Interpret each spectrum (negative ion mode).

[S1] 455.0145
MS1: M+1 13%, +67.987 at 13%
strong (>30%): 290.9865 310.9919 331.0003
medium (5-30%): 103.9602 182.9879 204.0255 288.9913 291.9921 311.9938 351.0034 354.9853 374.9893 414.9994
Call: Ranked ion formulas (unconfirmed): C15H11N4O11S- (score 0.14, explains 91%). Retention time: 766 s. Collision energy 30.

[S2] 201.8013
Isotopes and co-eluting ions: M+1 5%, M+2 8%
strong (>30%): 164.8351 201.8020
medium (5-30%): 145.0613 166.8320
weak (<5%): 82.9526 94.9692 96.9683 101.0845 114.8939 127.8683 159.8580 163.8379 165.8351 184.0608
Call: Reads as inorganic or metal-containing ion. Retention time: 81 s. Collision energy 30.

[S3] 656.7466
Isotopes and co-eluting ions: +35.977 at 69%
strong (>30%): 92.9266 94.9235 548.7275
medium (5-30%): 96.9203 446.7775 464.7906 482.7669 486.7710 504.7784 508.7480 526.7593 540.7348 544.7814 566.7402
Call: Reads as inorganic or metal-containing ion. Retention time: 67 s. Collision energy 30.

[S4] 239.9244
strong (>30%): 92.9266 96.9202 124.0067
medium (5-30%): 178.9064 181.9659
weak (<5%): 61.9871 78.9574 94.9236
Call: Reads as inorganic or metal-containing ion. Retention time: 72 s. Collision energy 30.

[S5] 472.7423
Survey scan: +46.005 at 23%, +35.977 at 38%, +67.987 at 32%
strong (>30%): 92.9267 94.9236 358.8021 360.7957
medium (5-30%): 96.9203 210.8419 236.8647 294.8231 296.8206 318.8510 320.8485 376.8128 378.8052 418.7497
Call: Reads as inorganic or metal-containing ion. Retention time: 68 s. Collision energy 30.

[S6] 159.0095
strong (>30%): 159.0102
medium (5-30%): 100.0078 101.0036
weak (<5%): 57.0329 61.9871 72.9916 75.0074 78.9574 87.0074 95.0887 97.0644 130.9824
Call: No confident match or formula. Retention time: 150 s. Collision energy 30.

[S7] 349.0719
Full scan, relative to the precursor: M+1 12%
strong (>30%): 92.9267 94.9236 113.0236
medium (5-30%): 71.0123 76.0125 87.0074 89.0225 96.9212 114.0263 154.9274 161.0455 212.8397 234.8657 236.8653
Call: Not annotated. Retention time: 83 s. Collision energy 30.

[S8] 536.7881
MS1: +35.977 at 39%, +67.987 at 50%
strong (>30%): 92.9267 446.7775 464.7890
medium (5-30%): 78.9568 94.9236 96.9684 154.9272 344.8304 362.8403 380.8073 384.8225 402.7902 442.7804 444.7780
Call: Reads as inorganic or metal-containing ion. Retention time: 67 s. Collision energy 30.

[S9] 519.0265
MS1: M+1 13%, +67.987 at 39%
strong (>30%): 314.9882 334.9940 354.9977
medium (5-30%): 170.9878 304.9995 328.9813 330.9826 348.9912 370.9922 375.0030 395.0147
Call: Ranked ion formulas (unconfirmed): C12H16N4O17P- (score 0.16, explains 100%). Retention time: 819 s. Collision energy 30.

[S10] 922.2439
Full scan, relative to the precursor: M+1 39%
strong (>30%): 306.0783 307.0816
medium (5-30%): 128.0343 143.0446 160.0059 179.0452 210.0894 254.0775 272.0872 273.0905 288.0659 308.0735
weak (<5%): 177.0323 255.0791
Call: Not annotated. Retention time: 100 s. Collision energy 30.

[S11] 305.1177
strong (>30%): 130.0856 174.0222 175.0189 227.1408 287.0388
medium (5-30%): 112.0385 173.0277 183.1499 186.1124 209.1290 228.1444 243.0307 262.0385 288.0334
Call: Ranked ion formulas (unconfirmed): C15H18ClN4O- (score 0.09, explains 40%). Retention time: 444 s. Collision energy 30.

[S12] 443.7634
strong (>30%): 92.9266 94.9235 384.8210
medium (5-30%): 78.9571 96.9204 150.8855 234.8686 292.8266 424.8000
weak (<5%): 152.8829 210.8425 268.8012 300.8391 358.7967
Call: Reads as inorganic or metal-containing ion. Retention time: 68 s. Collision energy 30.

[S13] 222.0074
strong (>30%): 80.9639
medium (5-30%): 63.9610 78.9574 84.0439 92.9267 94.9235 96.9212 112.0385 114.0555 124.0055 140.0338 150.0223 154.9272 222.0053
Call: Ranked ion formulas (unconfirmed): C6H8NO6S- (score 0.31, explains 35%). Retention time: 78 s. Collision energy 30.

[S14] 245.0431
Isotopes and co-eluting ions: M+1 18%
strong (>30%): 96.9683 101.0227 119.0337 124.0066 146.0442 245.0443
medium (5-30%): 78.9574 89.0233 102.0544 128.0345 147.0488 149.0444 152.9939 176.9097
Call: Best ion formula, uncertain: C6H14O8P-. Retention time: 73 s. Collision energy 30.

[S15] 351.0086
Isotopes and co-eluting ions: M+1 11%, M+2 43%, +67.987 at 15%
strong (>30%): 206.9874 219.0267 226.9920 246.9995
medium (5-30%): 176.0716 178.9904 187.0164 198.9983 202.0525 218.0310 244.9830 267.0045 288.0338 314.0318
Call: Ranked ion formulas (unconfirmed): C9H13N4O5P2S- (score 0.13, explains 72%). Retention time: 642 s. Collision energy 30.

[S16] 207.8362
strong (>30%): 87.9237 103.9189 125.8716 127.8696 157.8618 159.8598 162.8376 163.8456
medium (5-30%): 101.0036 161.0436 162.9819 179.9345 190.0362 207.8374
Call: Reads as inorganic or metal-containing ion. Retention time: 214 s. Collision energy 30.

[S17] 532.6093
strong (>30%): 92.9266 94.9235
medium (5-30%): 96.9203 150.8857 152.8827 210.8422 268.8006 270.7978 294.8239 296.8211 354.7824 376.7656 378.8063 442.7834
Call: Reads as inorganic or metal-containing ion. Retention time: 72 s. Collision energy 30.

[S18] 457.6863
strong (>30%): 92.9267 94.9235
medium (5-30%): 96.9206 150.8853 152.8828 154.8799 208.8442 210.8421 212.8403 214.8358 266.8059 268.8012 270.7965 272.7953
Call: Reads as inorganic or metal-containing ion. Retention time: 69 s. Collision energy 30.

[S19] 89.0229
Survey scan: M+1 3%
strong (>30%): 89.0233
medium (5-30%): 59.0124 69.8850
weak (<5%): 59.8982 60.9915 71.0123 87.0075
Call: Neutral losses: H2O to 71.0123, C2H4 to 60.9915, CH2O to 59.0124. Retention time: 549 s. Collision energy 30.

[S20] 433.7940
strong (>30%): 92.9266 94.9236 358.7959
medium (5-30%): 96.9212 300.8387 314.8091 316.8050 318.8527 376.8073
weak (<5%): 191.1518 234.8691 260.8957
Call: Reads as inorganic or metal-containing ion. Retention time: 68 s. Collision energy 30.

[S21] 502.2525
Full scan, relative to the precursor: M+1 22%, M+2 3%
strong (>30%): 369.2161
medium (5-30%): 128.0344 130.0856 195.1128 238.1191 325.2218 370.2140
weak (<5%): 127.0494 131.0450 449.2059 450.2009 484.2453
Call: Ranked ion formulas (unconfirmed): C27H34F2N3O4- (score 0.10, explains 81%). Retention time: 296 s. Collision energy 30.

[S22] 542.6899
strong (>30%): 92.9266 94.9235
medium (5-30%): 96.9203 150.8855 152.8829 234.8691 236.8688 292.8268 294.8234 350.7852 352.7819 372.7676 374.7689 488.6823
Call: Reads as inorganic or metal-containing ion. Retention time: 69 s. Collision energy 30.

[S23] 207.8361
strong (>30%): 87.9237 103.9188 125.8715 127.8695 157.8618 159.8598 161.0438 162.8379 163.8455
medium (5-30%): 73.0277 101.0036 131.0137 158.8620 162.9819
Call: Reads as inorganic or metal-containing ion. Retention time: 136 s. Collision energy 30.

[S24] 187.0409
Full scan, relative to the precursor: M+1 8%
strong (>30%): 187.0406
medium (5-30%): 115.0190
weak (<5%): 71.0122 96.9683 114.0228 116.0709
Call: Ranked ion formulas (unconfirmed): C8H8FO4- (score 0.96, explains 44%). Top candidate: [M-H]- of C8H9FO4. Retention time: 100 s. Collision energy 30.

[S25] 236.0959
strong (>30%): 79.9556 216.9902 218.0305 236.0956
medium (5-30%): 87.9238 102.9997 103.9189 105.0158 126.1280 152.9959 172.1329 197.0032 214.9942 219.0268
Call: No confident match or formula. Retention time: 675 s. Collision energy 30.

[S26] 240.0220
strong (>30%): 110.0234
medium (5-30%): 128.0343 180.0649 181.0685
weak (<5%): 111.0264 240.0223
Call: Unknown. Retention time: 129 s. Collision energy 30.

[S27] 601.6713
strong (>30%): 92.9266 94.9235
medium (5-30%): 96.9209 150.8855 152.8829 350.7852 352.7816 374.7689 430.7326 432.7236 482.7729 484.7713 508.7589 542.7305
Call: Reads as inorganic or metal-containing ion. Retention time: 68 s. Collision energy 30.

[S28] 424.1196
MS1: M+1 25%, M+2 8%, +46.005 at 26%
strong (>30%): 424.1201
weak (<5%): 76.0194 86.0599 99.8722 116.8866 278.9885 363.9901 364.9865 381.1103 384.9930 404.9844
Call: Neutral losses: HNCO to 381.1103. Retention time: 851 s. Collision energy 30.

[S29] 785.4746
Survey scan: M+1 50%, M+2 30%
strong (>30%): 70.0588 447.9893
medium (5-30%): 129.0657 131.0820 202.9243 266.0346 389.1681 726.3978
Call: No confident match or formula. Retention time: 791 s. Collision energy 30.

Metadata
Organism: Homo sapiens
Instrument: Agilent 6545 QTOF
Strain: MDA-MB-231
Genotype: KDM2B knockdown (shKDM2B)
Extract: 80% methanol
Material: breast cancer cells
Sample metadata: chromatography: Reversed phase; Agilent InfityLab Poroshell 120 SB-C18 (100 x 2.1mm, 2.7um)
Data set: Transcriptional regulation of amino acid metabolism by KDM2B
